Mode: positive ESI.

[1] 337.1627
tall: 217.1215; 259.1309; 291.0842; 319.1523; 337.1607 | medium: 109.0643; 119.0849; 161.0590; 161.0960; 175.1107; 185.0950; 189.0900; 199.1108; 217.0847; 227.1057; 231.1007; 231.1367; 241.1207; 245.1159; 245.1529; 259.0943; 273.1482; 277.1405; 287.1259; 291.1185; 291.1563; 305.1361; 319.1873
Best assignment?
Precursor loses H2O to 319.1523, CH4O to 305.1361, CH2O2 to 291.1563, C6H10O5 to 175.1107. Low-mass fragments fit 119.0849 C9H11+, 109.0643 C7H9O+. No confident formula. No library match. Eluted at 6.5 min.

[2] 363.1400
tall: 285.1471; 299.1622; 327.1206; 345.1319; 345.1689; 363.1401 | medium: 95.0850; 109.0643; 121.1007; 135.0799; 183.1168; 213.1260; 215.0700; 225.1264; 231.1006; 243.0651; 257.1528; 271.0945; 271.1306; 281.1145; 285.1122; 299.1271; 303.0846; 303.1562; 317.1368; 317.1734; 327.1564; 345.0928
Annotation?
Low-mass fragments fit 135.0799 C9H11O+, 121.1007 C9H13+, 109.0643 C7H9O+, 95.0850 C7H11+. No confident formula. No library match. Eluted at 6.5 min.

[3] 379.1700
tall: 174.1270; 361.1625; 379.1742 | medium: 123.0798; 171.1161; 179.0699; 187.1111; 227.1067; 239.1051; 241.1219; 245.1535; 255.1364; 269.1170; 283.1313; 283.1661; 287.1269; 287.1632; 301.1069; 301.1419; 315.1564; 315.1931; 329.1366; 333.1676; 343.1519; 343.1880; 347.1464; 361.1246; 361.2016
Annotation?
Low-mass fragments fit 174.1270 C12H16N+, 171.1161 C13H15+, 123.0798 C8H11O+. No confident formula. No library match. Eluted at 6.5 min.

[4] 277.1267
tall: 157.0490 [C7H9O4+] | medium: 105.0178 [C3H5O4+]; 129.0175 [C5H5O4+]; 133.0491 [C5H9O4+]; 217.1211 | short: 175.0748; 189.1265; 199.1105; 203.0693; 203.0900 [C9H15O5+]; 203.1054; 217.0856; 231.1371; 245.1159; 259.1319
What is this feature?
Tentatively Triethyl citrate, CCOC(=O)CC(O)(CC(=O)OCC)C(=O)OCC (C12H20O7, [M+H]+). Eluted at 6.8 min.
Possible structures for C12H20O7 [M+H]+ (probability): Triethyl citrate, CCOC(=O)CC(O)(CC(=O)OCC)C(=O)OCC (61%); none of these (39%)

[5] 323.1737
tall: 305.1638 [C20H21N2O+]; 323.1738 [precursor] | medium: 245.1169; 249.1365 [C17H17N2+]; 263.1266; 263.1541 [C18H19N2+]; 264.1608 [C18H20N2+•]; 290.1402 [C19H18N2O+•]; 293.1277 [C18H17N2O2+] | short: 133.1007; 161.0952 [C11H13O+]; 163.0579; 175.1118 [C12H15O+]; 189.0897; 189.1271; 199.1110 [C14H15O+]; 203.1064 [C13H15O2+]; 214.0865; 217.1215 [C14H17O2+]; 231.1009; 249.1122; 259.1309; 273.1093; 277.1423; 277.1689; 279.1861; 291.1207; 305.1363
Which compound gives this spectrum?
Ion C20H23N2O2+, likely [M+H]+ of C20H22N2O2; structure open. Eluted at 6.8 min.

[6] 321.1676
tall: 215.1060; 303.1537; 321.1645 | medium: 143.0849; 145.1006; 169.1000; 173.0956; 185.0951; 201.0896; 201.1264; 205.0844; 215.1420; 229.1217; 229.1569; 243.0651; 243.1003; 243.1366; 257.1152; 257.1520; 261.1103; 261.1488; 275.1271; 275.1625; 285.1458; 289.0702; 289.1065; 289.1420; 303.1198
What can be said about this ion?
Precursor loses CH4O to 289.1420, CH2O2 to 275.1625, C2H6O to 275.1271, CH2O2 + H2O to 257.1520. Low-mass fragments fit 169.1000 C13H13+, 145.1006 C11H13+, 143.0849 C11H11+. No confident formula. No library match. Eluted at 6.9 min.

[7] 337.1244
tall: 337.1238 [precursor] | medium: 161.0953 [C11H13O+]; 224.1147; 227.1054; 228.1077; 259.1309; 281.0612 [C11H14NaO7+]; 305.0978 [C14H18NaO6+]; 319.1518; 319.1881 | short: 83.0490 [C5H7O+]; 109.1000 [C8H13+]; 123.0793 [C8H11O+]; 157.1006 [C12H13+]; 169.1007 [C13H13+]; 175.0745 [C11H11O2+]; 185.0949 [C13H13O+]; 203.1050 [C13H15O2+]; 217.1217 [C14H17O2+]; 231.1360; 245.1166 [C15H17O3+]; 259.0955 [C15H15O4+]; 259.1678; 261.1087 [C13H18NaO4+]; 277.1402; 301.1426; 301.1785; 305.1318
Annotation?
Tentative composition C15H22NaO7+. Eluted at 7.5 min.

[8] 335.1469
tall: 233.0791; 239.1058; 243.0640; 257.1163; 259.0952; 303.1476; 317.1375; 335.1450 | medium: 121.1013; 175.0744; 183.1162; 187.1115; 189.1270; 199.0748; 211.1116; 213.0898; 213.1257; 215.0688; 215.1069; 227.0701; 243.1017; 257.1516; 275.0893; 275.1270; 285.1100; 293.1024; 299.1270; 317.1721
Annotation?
Precursor loses H2O to 317.1375, C2H4O2 to 275.1270. No confident formula. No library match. Eluted at 7.8 min.

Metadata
Source given for the study: environmental samples
Mass spectrometer: Q Exactive
Preparation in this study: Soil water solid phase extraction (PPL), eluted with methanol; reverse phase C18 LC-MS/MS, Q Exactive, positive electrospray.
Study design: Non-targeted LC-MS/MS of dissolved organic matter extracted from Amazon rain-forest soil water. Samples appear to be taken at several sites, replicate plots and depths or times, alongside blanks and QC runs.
Sample metadata: method: C18 reverse phase, positive mode, Q Exactive; extract: solid phase extraction (PPL), methanol; material: soil dissolved organic matter; setting: Amazon rain-forest soil
Title: Soil DOM
Accession: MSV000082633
